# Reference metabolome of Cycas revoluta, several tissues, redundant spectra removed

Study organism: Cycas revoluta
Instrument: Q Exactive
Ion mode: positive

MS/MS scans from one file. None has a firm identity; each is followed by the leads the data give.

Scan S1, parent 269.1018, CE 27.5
strong (>30%): 69.0342 [C4H5O+] 115.0391 [C5H7O3+ loss of C8H10O3]
medium (5-30%): 98.9844 115.0543 [C9H7+ loss of C4H10O6] 117.0699 [C9H9+ loss of C4H8O6] 129.0695 [C10H9+ loss of C3H8O6] 137.0593 [C8H9O2+ loss of C5H8O4] 143.0490 [C10H7O+ loss of C3H10O5] 157.0644 [C11H9O+ loss of C2H8O5] 160.0518 161.0596 [C10H9O2+ loss of C3H8O4] 171.0437 [C11H7O2+ loss of C2H10O4] 175.0750 [C11H11O2+ loss of C2H6O4] 189.0545 [C11H9O3+ loss of C2H8O3]
weak (<5%): 81.0705 [C6H9+ loss of C7H8O6] 133.0643 [C9H9O+ loss of C4H8O5]
ID: Likely formula C13H16O6 ([M+H]+, ion C13H17O6+). Confidence 0.84.

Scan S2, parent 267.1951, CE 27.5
strong (>30%): 71.0862 [C5H11+ loss of C11H16O3] 99.0807 [C6H11O+ loss of C10H16O2]
medium (5-30%): 55.0551 [C4H7+] 67.0549 [C5H7+] 69.0705 [C5H9+ loss of C11H18O3] 79.0548 [C6H7+ loss of C10H20O3] 81.0340 [C5H5O+ loss of C11H22O2] 81.0703 [C6H9+ loss of C10H18O3] 83.0497 [C5H7O+ loss of C11H20O2] 91.0546 [C7H7+ loss of C9H20O3] 93.0703 [C7H9+ loss of C9H18O3] 95.0494 [C6H7O+ loss of C10H20O2] 95.0859 [C7H11+ loss of C9H16O3] 107.0495 [C7H7O+ loss of C9H20O2] 133.1009 [C10H13+ loss of C6H14O3] 149.0961 [C10H13O+ loss of C6H14O2] 151.1116 [C10H15O+ loss of C6H12O2] 249.1850 [C16H25O2+ loss of H2O]
ID: A weak lead: FA 16:3;O, C16H26O3, [M+H]+. Confidence 0.58.

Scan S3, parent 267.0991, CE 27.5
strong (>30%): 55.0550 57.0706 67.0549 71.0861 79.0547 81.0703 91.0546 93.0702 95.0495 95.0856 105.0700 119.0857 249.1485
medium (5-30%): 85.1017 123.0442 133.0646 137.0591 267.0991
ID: Low-mass fragments fit 123.0442 C7H7O2+, 119.0857 C9H11+, 105.0700 C8H9+, 95.0856 C7H11+, 95.0495 C6H7O+, 93.0702 C7H9+, 91.0546 C7H7+, 85.1017 C6H13+, 81.0703 C6H9+, 79.0547 C6H7+, 71.0861 C5H11+, 67.0549 C5H7+. Commonly read as 91.0546 (benzyl or tropylium), though other structures fit. No confident formula. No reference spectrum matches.
